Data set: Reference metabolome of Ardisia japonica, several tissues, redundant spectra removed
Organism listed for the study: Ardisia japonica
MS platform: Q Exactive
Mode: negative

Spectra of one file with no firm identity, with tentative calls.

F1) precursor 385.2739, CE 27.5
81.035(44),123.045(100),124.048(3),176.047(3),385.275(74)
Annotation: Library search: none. Tentative formulas, best first: C25H37O3- (93% of fragment height). If right, neutral C25H38O3, [M-H]-. Assuming C25H37O3-: fragment formulas: 123.045 C7H7O2-, 81.035 C5H5O-.

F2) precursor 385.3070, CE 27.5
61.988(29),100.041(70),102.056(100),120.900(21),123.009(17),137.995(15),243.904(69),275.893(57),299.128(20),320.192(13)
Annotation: Tentative composition C21H41N2O4-.

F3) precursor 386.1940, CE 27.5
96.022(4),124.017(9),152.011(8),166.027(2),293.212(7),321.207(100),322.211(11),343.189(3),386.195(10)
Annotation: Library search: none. Tentative formulas, best first: C15H33NO8P- (86% of fragment height).

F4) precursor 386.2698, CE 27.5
122.037(31) C7H6O2-•,272.312(10),289.217(58) C19H29O2-,290.221(9),317.213(98) C20H29O3-,318.215(27),321.207(50),343.264(100) C23H35O2-,344.267(13),383.817(12)
Annotation: Tentative composition C24H36NO3-.

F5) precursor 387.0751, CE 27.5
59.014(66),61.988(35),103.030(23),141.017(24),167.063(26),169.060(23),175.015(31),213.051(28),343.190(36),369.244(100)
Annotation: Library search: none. No confident formula. By mass alone: 59.014 C2H3O2-.

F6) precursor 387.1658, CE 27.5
59.014(75) C2H3O2-,71.014(15) C3H3O2-,89.024(14) C3H5O3-,125.024(100) C6H5O3-,163.076(10) C10H11O2-,163.113(24) C11H15O-,165.055(13) C9H9O3-,207.066(19) C11H11O4-,225.077(100) C11H13O5-,387.167(79) C18H27O9- precursor
Annotation: Tentative composition C18H27O9-. The call may need more than this one scan.
Possible structures for C18H28O9 [M-H]- (probability): 0.10 CC(=O)OCC1OC(OCC=C(C)CCC=C(C)C(=O)O)C(O)C(O)C1O (in silico); 0.90 something else

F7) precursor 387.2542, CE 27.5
81.035(53) C5H5O-,123.045(97) C7H7O2-,125.024(9) C6H5O3-,303.233(4) C20H31O2-,306.221(4),307.228(5) C19H31O3-,343.264(38) C23H35O2-,344.267(4),349.238(8) C21H33O4-,387.253(100) C24H35O4- precursor
Annotation: Tentatively 1-(2,4,6-trihydroxyphenyl)octadeca-9,12-dien-1-one, CCCCCC=CCC=CCCCCCCCC(=O)c1c(O)cc(O)cc1O or a related isomer (C24H36O4, [M-H]-).
Possible structures for C24H36O4 [M-H]- (probability): 0.62 1-(2,4,6-trihydroxyphenyl)octadeca-9,12-dien-1-one, CCCCCC=CCC=CCCCCCCCC(=O)c1c(O)cc(O)cc1O; 0.38 something else

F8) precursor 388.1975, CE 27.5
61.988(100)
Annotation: Tentative composition C18H30NO8-.

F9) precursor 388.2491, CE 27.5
66.912(3),69.969(4),69.972(8),81.034(26) C5H5O-,137.061(98) C8H9O2-,138.064(7),252.030(3),345.243(100) C22H33O3-,346.246(9),347.255(5)
Annotation: Tentative composition C23H34NO4-.

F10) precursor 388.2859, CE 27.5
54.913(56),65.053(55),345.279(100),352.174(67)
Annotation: Likely formula C24H39NO3 ([M-H]-, ion C24H38NO3-). Much of the strong signal is not assigned to this ion.

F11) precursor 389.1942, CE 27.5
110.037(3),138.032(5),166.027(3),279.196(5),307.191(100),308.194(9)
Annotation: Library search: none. No confident formula.

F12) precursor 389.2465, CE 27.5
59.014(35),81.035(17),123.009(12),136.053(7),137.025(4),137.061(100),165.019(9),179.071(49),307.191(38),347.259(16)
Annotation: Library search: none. Tentative formulas, best first: C20H38O5P- (76% of fragment height). By mass alone: 81.035 C5H5O-, 59.014 C2H3O2-.

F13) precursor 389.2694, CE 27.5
97.029(8) C5H5O2-,99.926(22),109.066(6) C7H9O-,111.045(8) C6H7O2-,123.045(13) C7H7O2-,151.040(15) C8H7O3-,153.056(21) C8H9O3-,361.275(10) C23H37O3-,371.258(8) C24H35O3-,389.270(100) C24H37O4- precursor
Annotation: The ion is C24H37O4-.

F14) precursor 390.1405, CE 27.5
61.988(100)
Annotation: Tentative composition C16H24NO10-.

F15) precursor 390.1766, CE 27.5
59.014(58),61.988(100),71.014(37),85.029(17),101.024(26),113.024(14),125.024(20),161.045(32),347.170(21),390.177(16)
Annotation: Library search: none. Tentative formulas, best first: C17H28NO9- (84% of fragment height). Assuming C17H28NO9-: fragment formulas: 161.045 C6H9O5-, 125.024 C6H5O3-, 113.024 C5H5O3-, 101.024 C4H5O3-, 85.029 C4H5O2-, 71.014 C3H3O2-, 59.014 C2H3O2-.

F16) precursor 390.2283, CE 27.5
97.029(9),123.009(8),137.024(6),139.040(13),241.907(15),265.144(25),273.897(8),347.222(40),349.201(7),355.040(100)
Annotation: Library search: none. No confident formula. Precursor loses HNCO to 347.222. By mass alone: 139.040 C7H7O3-, 97.029 C5H5O2-.

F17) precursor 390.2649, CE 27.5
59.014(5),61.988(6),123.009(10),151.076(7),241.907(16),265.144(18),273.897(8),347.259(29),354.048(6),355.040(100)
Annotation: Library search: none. No confident formula. Precursor loses HNCO to 347.259. By mass alone: 59.014 C2H3O2-.

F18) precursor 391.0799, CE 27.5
59.014(100) C2H3O2-,71.014(8) C3H3O2-,73.029(3),85.029(4),101.024(7) C4H5O3-,113.024(4) C5H5O3-,161.045(5) C6H9O5-,269.103(10) C13H17O6-,311.113(3)
Annotation: Tentative composition C16H20ClO9-.

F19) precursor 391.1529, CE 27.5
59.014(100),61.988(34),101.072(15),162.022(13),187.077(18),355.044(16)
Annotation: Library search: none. Tentative formulas, best first: C20H19N6O3- (87% of fragment height). By mass alone: 101.072 C4H9N2O-, 59.014 C2H3O2-.

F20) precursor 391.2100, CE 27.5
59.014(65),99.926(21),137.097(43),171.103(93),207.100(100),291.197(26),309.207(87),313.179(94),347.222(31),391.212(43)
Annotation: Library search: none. No confident formula. Precursor loses CO2 to 347.222. By mass alone: 171.103 C9H15O3-, 137.097 C9H13O-, 59.014 C2H3O2-.

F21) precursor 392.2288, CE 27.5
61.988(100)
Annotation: Tentative composition C18H34NO8-.

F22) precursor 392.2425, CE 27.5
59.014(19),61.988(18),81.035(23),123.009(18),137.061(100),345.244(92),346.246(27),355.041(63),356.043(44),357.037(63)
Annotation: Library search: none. No confident formula. By mass alone: 81.035 C5H5O-, 59.014 C2H3O2-.

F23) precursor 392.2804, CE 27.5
81.035(22) C5H5O-,99.926(3),137.061(100) C8H9O2-,138.064(4),291.160(2),293.175(4) C17H25O4-,294.179(14),349.275(43) C22H37O3-,350.279(9)
Annotation: Tentative composition C23H38NO4-.

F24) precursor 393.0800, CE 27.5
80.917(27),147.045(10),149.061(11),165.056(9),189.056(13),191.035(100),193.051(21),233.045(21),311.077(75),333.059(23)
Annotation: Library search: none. No confident formula. Precursor loses C2H4O2 to 333.059.

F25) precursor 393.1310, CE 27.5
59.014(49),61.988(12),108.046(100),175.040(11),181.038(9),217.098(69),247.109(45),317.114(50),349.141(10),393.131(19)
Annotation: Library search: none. Tentative formulas, best first: C18H21N2O8- (94% of fragment height). Precursor loses C6H8O6 to 217.098. By mass alone: 108.046 C6H6NO-, 59.014 C2H3O2-.

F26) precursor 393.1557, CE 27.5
146.074(3),173.061(4),174.068(30) C11H10O2-•,189.092(100) C12H13O2-,190.095(5)
Annotation: Tentative composition C20H25O8-.

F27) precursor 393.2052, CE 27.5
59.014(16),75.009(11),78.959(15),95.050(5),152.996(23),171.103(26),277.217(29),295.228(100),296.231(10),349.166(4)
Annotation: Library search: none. No confident formula. Precursor loses H3PO4 to 295.228. By mass alone: 171.103 C9H15O3-, 75.009 C2H3O3-, 59.014 C2H3O2-.

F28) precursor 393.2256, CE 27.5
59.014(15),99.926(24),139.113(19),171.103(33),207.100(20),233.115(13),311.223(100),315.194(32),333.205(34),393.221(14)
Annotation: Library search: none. No confident formula. Precursor loses C2H4O2 to 333.205. By mass alone: 171.103 C9H15O3-, 139.113 C9H15O-, 59.014 C2H3O2-.

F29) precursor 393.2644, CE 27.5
139.040(2),167.035(9) C8H7O4-,335.223(15) C20H31O4-,336.230(100) C20H32O4-•,337.234(8),378.241(7),393.265(8) C23H37O5- precursor
Annotation: Tentative composition C23H37O5-.

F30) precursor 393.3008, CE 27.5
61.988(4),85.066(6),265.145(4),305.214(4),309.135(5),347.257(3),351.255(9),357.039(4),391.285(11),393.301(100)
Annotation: The ion is C24H41O4-.

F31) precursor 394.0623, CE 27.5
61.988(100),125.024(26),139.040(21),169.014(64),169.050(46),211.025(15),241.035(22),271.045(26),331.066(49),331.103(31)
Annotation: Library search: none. No confident formula. By mass alone: 139.040 C7H7O3-, 125.024 C6H5O3-.

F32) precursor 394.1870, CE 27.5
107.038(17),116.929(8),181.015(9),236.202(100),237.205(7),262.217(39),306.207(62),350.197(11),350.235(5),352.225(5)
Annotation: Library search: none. Tentative formulas, best first: C20H28NO7- (75% of fragment height). Assuming C20H28NO7-: fragments: 350.197 C19H28NO5-, 306.207 C18H28NO3-, 262.217 C17H28NO-, 181.015 C8H5O5-. Precursor loses CO2 to 350.197.

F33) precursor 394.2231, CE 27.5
61.988(100),78.959(12),82.867(3),125.873(17),149.122(3),152.996(23),157.863(4),181.014(7) C8H5O5-,306.205(3)
Annotation: Tentative composition C21H32NO6-.

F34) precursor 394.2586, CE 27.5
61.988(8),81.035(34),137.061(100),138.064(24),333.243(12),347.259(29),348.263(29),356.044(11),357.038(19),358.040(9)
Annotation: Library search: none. Tentative formulas, best first: C22H36NO5- (52% of fragment height). By mass alone: 81.035 C5H5O-.
